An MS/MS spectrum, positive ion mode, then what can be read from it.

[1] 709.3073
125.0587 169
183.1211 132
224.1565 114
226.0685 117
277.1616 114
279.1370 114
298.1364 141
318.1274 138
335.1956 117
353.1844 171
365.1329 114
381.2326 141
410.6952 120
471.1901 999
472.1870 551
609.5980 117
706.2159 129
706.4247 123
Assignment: No confident match or formula. Retention 3.5 min.

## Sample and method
Sample origin: Homo sapiens
Mass spectrometer: maXis
This injection: clinical group: healthy; material: skin
Dataset: DrugMetabolism
Keywords: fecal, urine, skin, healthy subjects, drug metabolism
